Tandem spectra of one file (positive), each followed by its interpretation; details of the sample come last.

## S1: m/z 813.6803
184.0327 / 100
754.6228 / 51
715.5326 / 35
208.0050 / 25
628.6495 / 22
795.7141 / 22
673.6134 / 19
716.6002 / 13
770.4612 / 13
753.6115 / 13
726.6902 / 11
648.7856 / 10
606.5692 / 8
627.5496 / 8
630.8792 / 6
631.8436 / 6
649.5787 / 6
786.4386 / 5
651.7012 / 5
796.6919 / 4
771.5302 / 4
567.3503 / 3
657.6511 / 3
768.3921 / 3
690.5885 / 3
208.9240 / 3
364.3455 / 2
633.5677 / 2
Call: Tentative composition C47H94N2O6P+. This scan alone may not settle the call. Retention 60.7 min.

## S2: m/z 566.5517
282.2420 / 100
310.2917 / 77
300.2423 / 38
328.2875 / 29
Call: Ion formula C36H72NO3+; adduct and structure open. This scan alone may not settle the call. Retention 61.4 min.

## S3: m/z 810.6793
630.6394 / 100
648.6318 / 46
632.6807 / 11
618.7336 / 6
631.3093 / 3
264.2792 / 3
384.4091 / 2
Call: Tentative composition C48H92NO8+. Retention 62.5 min.

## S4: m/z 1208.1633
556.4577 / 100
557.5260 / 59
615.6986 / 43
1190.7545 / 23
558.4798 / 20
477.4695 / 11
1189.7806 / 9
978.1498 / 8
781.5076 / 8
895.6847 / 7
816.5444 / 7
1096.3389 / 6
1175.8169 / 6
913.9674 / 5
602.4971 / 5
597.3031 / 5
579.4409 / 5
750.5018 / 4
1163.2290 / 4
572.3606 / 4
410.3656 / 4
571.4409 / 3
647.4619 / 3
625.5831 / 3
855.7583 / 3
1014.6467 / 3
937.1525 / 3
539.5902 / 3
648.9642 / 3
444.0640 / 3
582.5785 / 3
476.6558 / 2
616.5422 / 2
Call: Ion formula C76H152N4NaO4+; adduct and structure open. This ion alone may not settle the call. Much of the strong signal is not assigned to this ion. Retention 62.7 min.

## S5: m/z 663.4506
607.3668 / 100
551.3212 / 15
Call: Ion formula C42H64O4P+; adduct and structure open. This scan alone may not settle the call. Much of the strong signal is not assigned to this ion. Retention 63.0 min.

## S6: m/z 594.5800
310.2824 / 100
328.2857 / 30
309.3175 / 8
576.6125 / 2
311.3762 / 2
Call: Tentative composition C38H76NO3+. Much of the strong signal is not assigned to this ion. Retention 63.7 min.

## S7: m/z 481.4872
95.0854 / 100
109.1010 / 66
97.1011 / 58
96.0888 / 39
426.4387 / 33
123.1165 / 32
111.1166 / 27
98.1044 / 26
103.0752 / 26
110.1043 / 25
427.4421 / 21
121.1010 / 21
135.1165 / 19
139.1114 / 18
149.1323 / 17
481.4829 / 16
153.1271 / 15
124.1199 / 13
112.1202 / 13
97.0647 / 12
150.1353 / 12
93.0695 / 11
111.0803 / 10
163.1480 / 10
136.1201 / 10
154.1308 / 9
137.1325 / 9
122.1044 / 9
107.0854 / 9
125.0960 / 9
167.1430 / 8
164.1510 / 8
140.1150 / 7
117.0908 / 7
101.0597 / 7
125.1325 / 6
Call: By mass alone: 167.1430 C11H19O+, 163.1480 C12H19+, 153.1271 C10H17O+, 149.1323 C11H17+, 137.1325 C10H17+, 135.1165 C10H15+, 125.1325 C9H17+, 125.0960 C8H13O+, 123.1165 C9H15+, 121.1010 C9H13+, 117.0908 C6H13O2+, 111.1166 C8H15+, 111.0803 C7H11O+, 109.1010 C8H13+, 107.0854 C8H11+, 103.0752 C5H11O2+, 101.0597 C5H9O2+, 97.1011 C7H13+, 97.0647 C6H9O+, 95.0854 C7H11+, 93.0695 C7H9+. Retention 63.7 min.

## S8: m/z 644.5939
264.2311 / 100 (C17H30NO+)
398.4173 / 11
626.6236 / 6
264.8988 / 5
Call: Tentative composition C42H78NO3+. Retention 63.8 min.

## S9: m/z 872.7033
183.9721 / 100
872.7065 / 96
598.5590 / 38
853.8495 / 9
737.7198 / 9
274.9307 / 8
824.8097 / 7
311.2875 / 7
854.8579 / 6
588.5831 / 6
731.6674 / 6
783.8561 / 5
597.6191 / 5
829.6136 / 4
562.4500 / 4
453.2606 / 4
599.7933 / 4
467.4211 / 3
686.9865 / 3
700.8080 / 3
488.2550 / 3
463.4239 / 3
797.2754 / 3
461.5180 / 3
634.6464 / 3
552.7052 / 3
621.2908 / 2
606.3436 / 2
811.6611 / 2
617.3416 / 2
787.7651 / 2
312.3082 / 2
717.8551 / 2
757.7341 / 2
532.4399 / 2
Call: Tentative composition C50H99NO8P+. This scan alone may not settle the call. Retention 64.3 min.

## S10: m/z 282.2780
282.2788 / 100 (C18H36NO+ precursor)
247.2417 / 36 (C18H31+)
265.2522 / 31 (C18H33O+)
97.1011 / 15 (C7H13+)
135.1167 / 13 (C10H15+)
149.1323 / 11 (C11H17+)
114.0912 / 11 (C6H12NO+)
111.1168 / 10 (C8H15+)
128.1068 / 10 (C7H14NO+)
95.0855 / 10 (C7H11+)
109.1011 / 9 (C8H13+)
121.1011 / 9 (C9H13+)
163.1479 / 8
100.0756 / 7 (C5H10NO+)
142.1224 / 7 (C8H16NO+)
111.0804 / 6 (C7H11O+)
125.0959 / 5 (C8H13O+)
123.1167 / 5 (C9H15+)
177.1635 / 5
156.1381 / 5 (C9H18NO+)
139.1115 / 5 (C9H15O+)
97.0648 / 4 (C6H9O+)
170.1538 / 4 (C10H20NO+)
191.1792 / 4
184.1693 / 4 (C11H22NO+)
107.0855 / 4 (C8H11+)
153.1272 / 3 (C10H17O+)
151.1479 / 3 (C11H19+)
137.1323 / 3 (C10H17+)
198.1850 / 3 (C12H24NO+)
125.1324 / 3 (C9H17+)
226.2161 / 3 (C14H28NO+)
212.2005 / 3 (C13H26NO+)
167.1428 / 3 (C11H19O+)
165.1634 / 3 (C12H21+)
93.0699 / 2 (C7H9+)
Call: A weak lead: FA 18:1 amide, C18H35NO, [M+H]+. Retention 64.3 min.

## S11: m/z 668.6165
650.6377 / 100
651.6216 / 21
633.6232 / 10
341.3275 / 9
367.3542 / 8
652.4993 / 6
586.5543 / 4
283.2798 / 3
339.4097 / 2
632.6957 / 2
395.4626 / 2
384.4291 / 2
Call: Tentative composition C41H82NO5+. This scan alone may not settle the call. Much of the strong signal is not assigned to this ion. Retention 65.2 min.

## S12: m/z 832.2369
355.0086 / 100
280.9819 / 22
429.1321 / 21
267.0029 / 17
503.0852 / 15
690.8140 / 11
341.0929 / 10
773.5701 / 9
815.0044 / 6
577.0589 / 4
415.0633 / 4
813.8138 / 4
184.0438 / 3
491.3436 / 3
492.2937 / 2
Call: Likely siloxane background ion. This scan alone may not settle the call. Retention 65.3 min.

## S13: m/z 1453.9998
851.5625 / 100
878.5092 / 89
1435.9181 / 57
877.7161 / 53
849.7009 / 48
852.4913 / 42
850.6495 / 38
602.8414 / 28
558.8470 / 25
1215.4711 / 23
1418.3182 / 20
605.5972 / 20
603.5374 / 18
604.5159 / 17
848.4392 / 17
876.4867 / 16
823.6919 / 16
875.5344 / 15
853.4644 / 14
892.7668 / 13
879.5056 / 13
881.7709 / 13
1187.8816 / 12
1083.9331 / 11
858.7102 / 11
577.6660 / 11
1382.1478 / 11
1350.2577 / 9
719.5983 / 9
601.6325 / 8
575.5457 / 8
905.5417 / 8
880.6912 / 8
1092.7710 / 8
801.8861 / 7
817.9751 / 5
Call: Tentative composition C81H147O17P2+. This ion alone may not settle the call. Much of the strong signal is not assigned to this ion. Retention 66.1 min.

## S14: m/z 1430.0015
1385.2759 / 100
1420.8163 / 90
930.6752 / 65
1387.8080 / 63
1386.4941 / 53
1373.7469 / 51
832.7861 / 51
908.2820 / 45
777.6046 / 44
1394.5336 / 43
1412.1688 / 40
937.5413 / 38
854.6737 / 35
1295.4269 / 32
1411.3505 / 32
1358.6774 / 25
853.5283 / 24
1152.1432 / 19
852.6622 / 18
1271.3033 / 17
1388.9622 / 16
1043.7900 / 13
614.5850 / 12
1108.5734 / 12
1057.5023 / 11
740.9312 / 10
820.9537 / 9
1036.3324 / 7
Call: Tentative composition C79H147O17P2+. This ion alone may not settle the call. Much of the strong signal is not assigned to this ion. Retention 66.8 min.

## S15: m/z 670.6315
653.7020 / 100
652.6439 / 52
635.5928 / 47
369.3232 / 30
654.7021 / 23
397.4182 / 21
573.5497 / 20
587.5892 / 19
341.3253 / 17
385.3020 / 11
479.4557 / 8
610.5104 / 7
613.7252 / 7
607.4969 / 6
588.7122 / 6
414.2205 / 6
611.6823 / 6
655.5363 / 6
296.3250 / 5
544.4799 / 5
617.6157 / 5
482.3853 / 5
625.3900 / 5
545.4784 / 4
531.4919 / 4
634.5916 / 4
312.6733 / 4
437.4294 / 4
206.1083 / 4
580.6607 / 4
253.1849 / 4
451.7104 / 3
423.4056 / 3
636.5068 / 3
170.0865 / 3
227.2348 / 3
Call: Tentative composition C41H84NO5+. Retention 66.8 min.

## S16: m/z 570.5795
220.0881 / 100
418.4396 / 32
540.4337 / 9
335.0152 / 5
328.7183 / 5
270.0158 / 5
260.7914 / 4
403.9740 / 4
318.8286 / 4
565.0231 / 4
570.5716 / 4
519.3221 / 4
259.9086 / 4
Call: Tentative composition C36H76NO3+. This scan alone may not settle the call. Retention 67.5 min.

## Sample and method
Organism or sample type: Mus musculus
MS platform: LTQ Orbitrap Velos
Study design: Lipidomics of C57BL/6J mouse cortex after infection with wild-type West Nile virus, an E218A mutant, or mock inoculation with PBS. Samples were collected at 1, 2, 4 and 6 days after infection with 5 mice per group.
Material: brain cortex
Method: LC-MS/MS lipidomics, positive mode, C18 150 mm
Treatment: wild-type West Nile virus
Extract: MPLEx chloroform/methanol, lipid phase
Time: 6 days
Strain: C57BL/6J
Dataset: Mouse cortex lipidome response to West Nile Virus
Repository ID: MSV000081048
